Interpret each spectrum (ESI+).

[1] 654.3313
ions = [(393.0860,4),(525.1796,11,"C25H35O8P2+"),(581.2419,31,"C29H43O8P2+ loss of C4H11N"),(637.3045,100,"C33H51O8P2+ loss of NH3"),(654.3315,16,"C33H54NO8P2+ (precursor)")]
What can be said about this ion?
[M+NH4]+ of C33H50O8P2; best candidate, uncertain: CC(C)(C)c1ccc(OP2(=O)OCC3(CO2)COP(=O)(Oc2ccc(C(C)(C)C)cc2C(C)(C)C)OC3)c(C(C)(C)C)c1. Eluted at 153 s.
Structure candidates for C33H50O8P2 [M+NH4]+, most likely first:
  CC(C)(C)c1ccc(OP2(=O)OCC3(CO2)COP(=O)(Oc2ccc(C(C)(C)C)cc2C(C)(C)C)OC3)c(C(C)(C)C)c1 (0.63)
  not listed (0.37)

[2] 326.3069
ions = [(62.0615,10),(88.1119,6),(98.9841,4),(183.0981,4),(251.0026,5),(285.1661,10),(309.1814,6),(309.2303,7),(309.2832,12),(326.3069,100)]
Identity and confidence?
Ion formula C20H40NO2+; adduct and structure open. A better scan would help confirm this. Eluted at 155 s.

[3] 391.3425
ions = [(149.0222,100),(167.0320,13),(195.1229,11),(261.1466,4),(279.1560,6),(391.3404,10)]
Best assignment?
Ion formula C22H47O5+; adduct and structure open. Another ion of the same compound would help confirm this. Eluted at 155 s.

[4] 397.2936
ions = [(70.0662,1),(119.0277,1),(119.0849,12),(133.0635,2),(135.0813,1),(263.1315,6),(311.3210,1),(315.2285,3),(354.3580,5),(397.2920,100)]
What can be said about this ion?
Low-mass fragments fit 135.0813 C9H11O+, 70.0662 C4H8N+. Eluted at 155 s.

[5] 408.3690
ions = [(89.0601,15),(133.0854,17),(151.0972,4),(177.1118,5),(195.1222,100,"C8H19O5+"),(391.3416,67,"C22H47O5+ loss of NH3"),(408.3676,50,"C22H50NO5+ (precursor)")]
Which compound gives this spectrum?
Tentatively 2-[2-[2-(2-tetradecoxyethoxy)ethoxy]ethoxy]ethanol, CCCCCCCCCCCCCCOCCOCCOCCOCCO or a related isomer (C22H46O5, [M+NH4]+). Eluted at 157 s.
Structure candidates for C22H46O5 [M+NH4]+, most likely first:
  2-[2-[2-(2-tetradecoxyethoxy)ethoxy]ethoxy]ethanol, CCCCCCCCCCCCCCOCCOCCOCCOCCO (0.51)
  not listed (0.49)

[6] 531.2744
ions = [(119.0857,68,"C9H11+"),(133.0645,15,"C9H9O+"),(235.1498,5,"C18H19+"),(243.1012,3,"C15H15O3+"),(263.1287,12,"C15H19O4+"),(307.1163,8,"C16H19O6+"),(397.2012,16,"C24H29O5+"),(411.1810,13,"C24H27O6+"),(531.2743,100,"C33H39O6+ (precursor)")]
Best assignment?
Ion formula probably C33H39O6+. Another ion of the same compound would help confirm this. Eluted at 157 s.

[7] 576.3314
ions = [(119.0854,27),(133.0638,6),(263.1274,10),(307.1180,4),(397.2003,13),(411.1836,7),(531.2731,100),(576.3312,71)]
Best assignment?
Tentative formulas, best first: C35H46NO6+ (100% of fragment height). Precursor loses C2H7N to 531.2731. Low-mass fragments fit 119.0854 C9H11+. Eluted at 158 s.

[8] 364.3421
ions = [(89.0604,21),(133.0856,6),(151.0964,100,"C6H15O4+"),(347.3144,38,"C20H43O4+ loss of NH3"),(364.3421,45,"C20H46NO4+ (precursor)")]
Best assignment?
[M+NH4]+ of C20H42O4; probably 2-[2-(2-tetradecoxyethoxy)ethoxy]ethanol, CCCCCCCCCCCCCCOCCOCCOCCO or a near isomer. Class: Organooxygen compounds. Eluted at 159 s.
Structure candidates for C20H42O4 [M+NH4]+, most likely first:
  2-[2-(2-tetradecoxyethoxy)ethoxy]ethanol, CCCCCCCCCCCCCCOCCOCCOCCO (0.72)
  not listed (0.28)

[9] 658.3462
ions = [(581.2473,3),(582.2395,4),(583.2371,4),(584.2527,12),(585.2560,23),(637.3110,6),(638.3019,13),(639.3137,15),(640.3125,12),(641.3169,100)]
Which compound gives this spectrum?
Tentative formulas, best first: C38H48N3O7+ (56% of fragment height); C36H49N3NaO7+ (61% of fragment height); C36H47F3N3O5+ (61% of fragment height). Precursor loses NH3 to 641.3169. Eluted at 160 s.

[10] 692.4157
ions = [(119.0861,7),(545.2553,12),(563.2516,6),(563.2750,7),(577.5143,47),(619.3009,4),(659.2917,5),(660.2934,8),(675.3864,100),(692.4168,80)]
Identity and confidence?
Precursor loses NH3 to 675.3864. Low-mass fragments fit 119.0861 C9H11+. Eluted at 160 s.

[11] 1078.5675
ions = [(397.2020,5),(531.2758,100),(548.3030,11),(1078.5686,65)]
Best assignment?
Ion formula probably C66H80NO12+. Another ion of the same compound would help confirm this. Much of the strong signal is not assigned to this ion. Eluted at 161 s.

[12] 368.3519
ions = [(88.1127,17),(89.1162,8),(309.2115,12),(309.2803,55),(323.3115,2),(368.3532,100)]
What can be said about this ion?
Tentative formulas, best first: C23H46NO2+ (46% of fragment height). Top candidate: [M+H]+ of C23H45NO2. Under C23H46NO2+: peaks explained: 309.2803 C20H37O2+, 88.1127 C5H14N+. Precursor loses C3H9N to 309.2803. Eluted at 167 s.

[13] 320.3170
ions = [(71.0872,3),(89.0607,28),(107.0708,100,"C4H11O3+"),(303.2889,69,"C18H39O3+ loss of NH3"),(320.3174,28,"C18H42NO3+ (precursor)")]
What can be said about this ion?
Tentatively 2-(2-tetradecoxyethoxy)ethanol, CCCCCCCCCCCCCCOCCOCCO or a related isomer (C18H38O3, [M+NH4]+). Eluted at 169 s.
Structure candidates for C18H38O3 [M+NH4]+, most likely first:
  2-(2-tetradecoxyethoxy)ethanol, CCCCCCCCCCCCCCOCCOCCO (0.62)
  not listed (0.38)

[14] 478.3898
ions = [(59.0622,4),(88.1129,75,"C5H14N+"),(167.9918,4),(371.1027,2),(419.2995,2),(478.3878,100,"C29H52NO4+ (precursor)")]
What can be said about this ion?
Ion formula C29H52NO4+; adduct and structure open. A better scan would help confirm this. Eluted at 173 s.

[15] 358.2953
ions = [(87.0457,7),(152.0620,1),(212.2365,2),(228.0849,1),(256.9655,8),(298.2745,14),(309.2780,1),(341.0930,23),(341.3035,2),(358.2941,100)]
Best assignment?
Ion formula probably C20H40NO4+. Eluted at 175 s.

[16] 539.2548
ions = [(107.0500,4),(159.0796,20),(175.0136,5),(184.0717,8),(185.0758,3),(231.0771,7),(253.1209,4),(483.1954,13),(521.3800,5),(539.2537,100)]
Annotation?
Precursor loses C4H8 to 483.1954. Low-mass fragments fit 107.0500 C7H7O+. Eluted at 177 s.

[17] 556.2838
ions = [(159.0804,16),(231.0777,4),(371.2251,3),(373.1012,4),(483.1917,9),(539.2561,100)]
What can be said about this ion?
Tentative formulas, best first: C30H42N3O5S+ (87% of fragment height). Precursor loses NH3 to 539.2561. Eluted at 178 s.

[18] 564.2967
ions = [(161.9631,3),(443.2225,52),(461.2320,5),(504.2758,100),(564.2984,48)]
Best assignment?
Tentative formulas, best first: C28H47NNaO7S+ (87% of fragment height). Precursor loses C2H4O2 to 504.2758. Eluted at 178 s.

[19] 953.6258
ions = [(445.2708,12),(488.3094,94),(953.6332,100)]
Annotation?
Ion formula probably C46H96N2NaO12P2+. Another ion of the same compound would help confirm this. Eluted at 179 s.

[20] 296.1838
ions = [(121.0294,3),(149.0234,100,"C8H5O3+"),(205.0845,17),(279.1583,17,"C16H23O4+ loss of NH3")]
What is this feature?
Tentatively Dibutyl phthalate, CCCCOC(=O)c1ccccc1C(=O)OCCCC or a related isomer (C16H22O4, [M+NH4]+). Class: Benzene and substituted derivatives. Eluted at 179 s.
Structure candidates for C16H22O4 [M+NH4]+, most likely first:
  Dibutyl phthalate, CCCCOC(=O)c1ccccc1C(=O)OCCCC (0.53)
  Diisobutyl phthalate, CC(C)COC(=O)c1ccccc1C(=O)OCC(C)C (0.03)
  not listed (0.44)

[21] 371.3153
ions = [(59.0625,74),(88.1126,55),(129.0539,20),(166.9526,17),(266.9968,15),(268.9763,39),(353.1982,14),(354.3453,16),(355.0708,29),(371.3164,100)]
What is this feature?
Ion formula probably C22H43O4+. Eluted at 183 s.

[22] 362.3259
ions = [(71.0859,3),(253.2536,21,"C17H33O+"),(271.2627,4,"C17H35O2+ loss of C3H9NO2"),(327.2489,4),(327.2884,100,"C20H39O3+ loss of H2O + NH3"),(345.3002,68,"C20H41O4+ loss of NH3"),(362.3253,25,"C20H44NO4+ (precursor)")]
Annotation?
Likely the lipid MG 17:0 (C20H40O4, [M+NH4]+). Eluted at 185 s.

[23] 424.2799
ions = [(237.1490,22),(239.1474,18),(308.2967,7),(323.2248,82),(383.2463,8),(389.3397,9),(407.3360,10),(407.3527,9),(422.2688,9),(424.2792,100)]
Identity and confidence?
Tentative formulas, best first: C20H43NO6P+ (53% of fragment height). Eluted at 185 s.

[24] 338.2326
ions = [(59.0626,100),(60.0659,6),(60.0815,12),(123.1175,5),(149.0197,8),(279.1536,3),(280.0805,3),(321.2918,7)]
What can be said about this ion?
Low-mass fragments fit 123.1175 C9H15+, 60.0815 C3H10N+. Eluted at 187 s.

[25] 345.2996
ions = [(57.0713,5),(71.0905,5),(229.0980,5),(253.2530,18,"C17H33O+ loss of C3H8O3"),(262.9753,5),(271.2652,6,"C17H35O2+ loss of C3H6O2"),(285.1672,16),(327.2899,100,"C20H39O3+ loss of H2O"),(328.0809,23),(345.3008,40,"C20H41O4+ (precursor)")]
Annotation?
Ion formula C20H41O4+; adduct and structure open. A better scan would help confirm this. Eluted at 187 s.

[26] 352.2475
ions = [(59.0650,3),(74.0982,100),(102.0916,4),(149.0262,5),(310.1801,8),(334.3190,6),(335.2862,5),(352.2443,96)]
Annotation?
Ion formula C20H34NO4+; adduct and structure open. A better scan would help confirm this. Eluted at 187 s.

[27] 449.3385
ions = [(59.0629,32),(104.9934,3),(315.2182,3),(367.2826,46,"C22H39O4+ loss of C4H6N2"),(389.2589,16),(405.2598,2),(414.3354,2),(431.3525,2),(449.3381,100,"C26H45N2O4+ (precursor)")]
Identity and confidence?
Ion formula probably C26H45N2O4+. Another ion of the same compound would help confirm this. Eluted at 188 s.

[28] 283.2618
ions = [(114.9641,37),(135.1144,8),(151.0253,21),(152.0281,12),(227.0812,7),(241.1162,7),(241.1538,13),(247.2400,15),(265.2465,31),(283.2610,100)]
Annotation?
Ion formula probably C18H35O2+. Eluted at 190 s.

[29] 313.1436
ions = [(91.0550,74,"C7H7+"),(149.0224,100,"C8H5O3+"),(205.0868,23,"C12H13O3+"),(239.0708,8,"C15H11O3+ loss of C4H10O"),(245.2441,4),(281.2492,5),(313.1410,39,"C19H21O4+ (precursor)")]
Identity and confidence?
[M+H]+ of C19H20O4; probably Benzyl butyl phthalate, CCCCOC(=O)c1ccccc1C(=O)OCc1ccccc1 or a near isomer. Eluted at 190 s.
Structure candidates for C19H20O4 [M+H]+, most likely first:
  Benzyl butyl phthalate, CCCCOC(=O)c1ccccc1C(=O)OCc1ccccc1 (0.71)
  not listed (0.29)

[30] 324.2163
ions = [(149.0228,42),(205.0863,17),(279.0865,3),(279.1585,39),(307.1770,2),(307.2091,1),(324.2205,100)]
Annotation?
Tentative formulas, best first: C18H30NO4+ (49% of fragment height). Under C18H30NO4+: main product ions: 279.1585 C16H23O4+, 149.0228 C8H5O3+. Precursor loses C2H7N to 279.1585. Eluted at 190 s.

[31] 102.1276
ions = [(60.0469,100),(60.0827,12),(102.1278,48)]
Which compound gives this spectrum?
Ion formula probably C6H16N+. Eluted at 192 s.

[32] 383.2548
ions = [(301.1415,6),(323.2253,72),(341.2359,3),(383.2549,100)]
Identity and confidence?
Ion formula C20H40KO4+; adduct and structure open. Another ion of the same compound would help confirm this. Eluted at 193 s.

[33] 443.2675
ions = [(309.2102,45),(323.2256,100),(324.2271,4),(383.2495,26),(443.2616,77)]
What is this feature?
Tentative formulas, best first: C21H39N4O4S+ (100% of fragment height). Precursor loses C2H4O2 to 383.2495. Eluted at 194 s.

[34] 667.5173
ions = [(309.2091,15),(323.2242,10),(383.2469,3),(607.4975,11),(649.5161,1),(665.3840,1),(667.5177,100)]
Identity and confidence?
Tentative formulas, best first: C36H75O8S+ (89% of fragment height). Precursor loses C2H4O2 to 607.4975. Eluted at 194 s.

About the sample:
Organism or sample type: Mus musculus
Material: sciatic nerve
Treatment: control diet
Strain: C57BL/6
Time: 24 weeks of age
Dataset: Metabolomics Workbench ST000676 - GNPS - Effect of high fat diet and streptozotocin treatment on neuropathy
